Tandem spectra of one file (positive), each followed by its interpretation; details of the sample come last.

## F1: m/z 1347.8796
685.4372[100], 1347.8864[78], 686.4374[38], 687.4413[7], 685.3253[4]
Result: Composition C84H126NaO8P2+; not identified further. This ion alone may not settle the call. Some main peaks are unassigned, so the spectrum may be mixed. Retention 228 s.

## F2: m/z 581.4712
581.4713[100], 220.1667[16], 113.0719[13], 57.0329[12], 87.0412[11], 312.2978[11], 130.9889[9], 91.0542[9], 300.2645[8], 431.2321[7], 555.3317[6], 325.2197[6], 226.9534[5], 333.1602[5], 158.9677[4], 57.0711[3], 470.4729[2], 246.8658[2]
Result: Small ions: 113.0719 C5H9N2O+, 91.0542 C7H7+, 57.0711 C4H9+, 57.0329 C3H5O+. Retention 210 s.

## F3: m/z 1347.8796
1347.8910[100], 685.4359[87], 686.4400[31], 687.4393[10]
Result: Composition C84H126NaO8P2+; not identified further. This ion alone may not settle the call. Some main peaks are unassigned, so the spectrum may be mixed. Retention 226 s.

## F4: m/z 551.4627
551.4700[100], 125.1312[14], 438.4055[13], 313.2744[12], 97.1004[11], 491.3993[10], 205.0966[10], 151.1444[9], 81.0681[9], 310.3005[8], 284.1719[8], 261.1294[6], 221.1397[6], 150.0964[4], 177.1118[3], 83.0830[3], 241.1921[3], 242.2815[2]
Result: Small ions: 125.1312 C9H17+, 97.1004 C7H13+. Retention 219 s.

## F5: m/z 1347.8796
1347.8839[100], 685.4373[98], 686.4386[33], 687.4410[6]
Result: Composition C84H126NaO8P2+; not identified further. This ion alone may not settle the call. Some main peaks are unassigned, so the spectrum may be mixed. Retention 225 s.

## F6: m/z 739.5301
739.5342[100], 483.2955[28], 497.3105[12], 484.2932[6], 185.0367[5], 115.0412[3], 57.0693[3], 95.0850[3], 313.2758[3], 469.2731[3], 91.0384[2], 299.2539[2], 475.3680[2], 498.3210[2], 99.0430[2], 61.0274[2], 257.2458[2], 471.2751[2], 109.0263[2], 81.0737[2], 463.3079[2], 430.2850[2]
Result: Small ions: 91.0384 C3H7O3+, 61.0274 C2H5O2+, 57.0693 C4H9+. Retention 210 s.

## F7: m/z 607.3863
71.0838[100] "C5H11+", 495.2615[90] "C30H40O4P+", 439.2038[84] "C26H32O4P+", 383.1366[84] "C22H24O4P+", 57.0709[64] "C4H9+", 327.0735[54], 116.0502[50], 496.2668[44], 440.2136[28], 283.2593[27], 442.2037[21], 251.0487[19], 229.1527[19], 256.2469[16], 383.2839[16], 282.2767[15], 315.1575[11], 384.1392[10], 288.1506[10], 175.8417[9], 497.4128[9] "C37H53+", 441.2151[9]
Result: Ion C38H56O4P+, likely [M+H]+ of C38H55O4P; structure open. A better scan would help confirm this. Retention 208 s.
Possible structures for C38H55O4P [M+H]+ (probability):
CC(C)(C)c1ccc(OP(=O)(Oc2ccc(C(C)(C)C)cc2C(C)(C)C)Oc2ccc(C(C)(C)C)cc2C(C)(C)C)cc1 (in silico), p=12%
something else, p=88%

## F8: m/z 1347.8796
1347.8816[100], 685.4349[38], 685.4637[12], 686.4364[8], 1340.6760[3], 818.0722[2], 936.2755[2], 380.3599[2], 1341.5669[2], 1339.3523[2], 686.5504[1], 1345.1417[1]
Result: Composition C84H126NaO8P2+; not identified further. This ion alone may not settle the call. Retention 229 s.

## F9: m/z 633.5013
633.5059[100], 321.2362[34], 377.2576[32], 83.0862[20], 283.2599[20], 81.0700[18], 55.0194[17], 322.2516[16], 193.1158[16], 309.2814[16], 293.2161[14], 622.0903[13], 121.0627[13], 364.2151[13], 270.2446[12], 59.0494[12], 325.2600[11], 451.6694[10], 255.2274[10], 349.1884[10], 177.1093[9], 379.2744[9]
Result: Small ions: 83.0862 C6H11+, 81.0700 C6H9+, 59.0494 C3H7O+. Retention 209 s.

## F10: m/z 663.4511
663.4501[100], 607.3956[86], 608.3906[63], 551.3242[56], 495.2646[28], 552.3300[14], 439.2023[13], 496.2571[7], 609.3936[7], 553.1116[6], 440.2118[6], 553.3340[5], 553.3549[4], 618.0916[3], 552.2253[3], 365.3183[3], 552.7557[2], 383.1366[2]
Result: Composition C42H64O4P+; not identified further. A better scan would help confirm this. Retention 229 s.

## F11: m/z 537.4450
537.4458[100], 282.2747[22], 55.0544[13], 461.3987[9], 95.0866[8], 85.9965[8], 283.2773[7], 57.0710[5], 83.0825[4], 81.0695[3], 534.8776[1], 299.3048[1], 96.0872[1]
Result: Small ions: 95.0866 C7H11+, 57.0710 C4H9+, 55.0544 C4H7+. Retention 212 s.

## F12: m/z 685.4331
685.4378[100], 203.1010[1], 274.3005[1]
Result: Composition C42H63NaO4P+; not identified further. This ion alone may not settle the call. Retention 227 s.

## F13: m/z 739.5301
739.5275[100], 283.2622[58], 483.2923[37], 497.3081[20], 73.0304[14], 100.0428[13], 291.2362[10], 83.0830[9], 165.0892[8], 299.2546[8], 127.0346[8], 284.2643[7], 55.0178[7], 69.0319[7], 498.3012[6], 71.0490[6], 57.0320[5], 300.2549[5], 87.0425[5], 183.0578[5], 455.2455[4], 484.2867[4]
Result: Small ions: 87.0425 C4H7O2+, 57.0320 C3H5O+, 55.0178 C3H3O+. Retention 211 s.

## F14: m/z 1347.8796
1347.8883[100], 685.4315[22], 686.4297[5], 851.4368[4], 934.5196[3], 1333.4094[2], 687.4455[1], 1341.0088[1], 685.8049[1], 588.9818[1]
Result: Composition C84H126NaO8P2+; not identified further. This ion alone may not settle the call. Retention 227 s.

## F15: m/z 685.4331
685.4377[100] "precursor", 97.1005[1] "C7H13+", 681.8271[1], 559.3832[1] "C32H57NaO4P+", 496.0021[1]
Result: Ion C42H63NaO4P+, likely [M+Na]+ of C42H63O4P; structure open. This ion alone may not settle the call. Retention 228 s.

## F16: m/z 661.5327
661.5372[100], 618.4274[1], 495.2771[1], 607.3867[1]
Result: Best ion formula, uncertain: C39H74NaO6+. A better scan would help confirm this. Retention 217 s.

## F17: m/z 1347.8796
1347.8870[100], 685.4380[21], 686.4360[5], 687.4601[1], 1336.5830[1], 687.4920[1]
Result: Composition C84H126NaO8P2+; not identified further. This ion alone may not settle the call. Retention 224 s.

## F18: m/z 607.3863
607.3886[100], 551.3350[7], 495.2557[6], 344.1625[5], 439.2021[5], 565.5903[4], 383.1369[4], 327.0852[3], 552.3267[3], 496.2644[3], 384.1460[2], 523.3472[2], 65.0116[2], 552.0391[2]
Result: Best ion formula, uncertain: C38H56O4P+. A better scan would help confirm this. Retention 208 s.

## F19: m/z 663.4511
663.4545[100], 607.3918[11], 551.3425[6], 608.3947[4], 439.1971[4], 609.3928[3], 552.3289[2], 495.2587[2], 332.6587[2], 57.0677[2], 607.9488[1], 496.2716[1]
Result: Composition C42H64O4P+; not identified further. A better scan would help confirm this. Retention 228 s.

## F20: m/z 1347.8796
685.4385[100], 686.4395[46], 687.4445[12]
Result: Composition C84H126NaO8P2+; not identified further. This ion alone may not settle the call. Some main peaks are unassigned, so the spectrum may be mixed. Retention 226 s.

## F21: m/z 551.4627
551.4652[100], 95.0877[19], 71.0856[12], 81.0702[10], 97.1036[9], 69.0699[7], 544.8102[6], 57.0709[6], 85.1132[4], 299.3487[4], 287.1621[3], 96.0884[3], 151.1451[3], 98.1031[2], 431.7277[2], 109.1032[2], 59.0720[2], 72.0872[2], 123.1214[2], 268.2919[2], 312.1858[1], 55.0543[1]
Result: Small ions: 81.0702 C6H9+, 71.0856 C5H11+, 69.0699 C5H9+, 57.0709 C4H9+, 55.0543 C4H7+. Retention 217 s.

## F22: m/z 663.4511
495.2683[100] "C30H40O4P+", 496.2656[47], 439.2027[41] "C26H32O4P+", 57.0697[23] "C4H9+ (*C(C)(C)C)", 551.3295[20] "C34H48O4P+", 383.1418[18] "C22H24O4P+", 327.0756[17] "C18H16O4P+", 440.2080[11], 497.2715[8], 552.3270[8], 384.1467[6], 553.3310[4], 607.3926[4], 441.2054[3], 663.4444[3] "precursor", 105.0743[3], 251.0459[3]
Result: [M+H]+ of C42H63O4P, probably Tris(2,4-di-tert-butylphenyl)phosphate, CC(C)(C)c1ccc(OP(=O)(Oc2ccc(C(C)(C)C)cc2C(C)(C)C)Oc2ccc(C(C)(C)C)cc2C(C)(C)C)c(C(C)(C)C)c1. Retention 227 s.
Possible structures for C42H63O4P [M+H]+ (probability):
Tris(2,4-di-tert-butylphenyl)phosphate, CC(C)(C)c1ccc(OP(=O)(Oc2ccc(C(C)(C)C)cc2C(C)(C)C)Oc2ccc(C(C)(C)C)cc2C(C)(C)C)c(C(C)(C)C)c1, p=82%
something else, p=18%

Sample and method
Species: Antarctic bacteria
Instrument: Agilent QTOF
Study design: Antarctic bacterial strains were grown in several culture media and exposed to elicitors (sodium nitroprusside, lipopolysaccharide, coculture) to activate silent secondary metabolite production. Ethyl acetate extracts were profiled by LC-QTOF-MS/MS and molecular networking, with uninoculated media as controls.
This injection: treatment: sodium nitroprusside (SNP)
Study: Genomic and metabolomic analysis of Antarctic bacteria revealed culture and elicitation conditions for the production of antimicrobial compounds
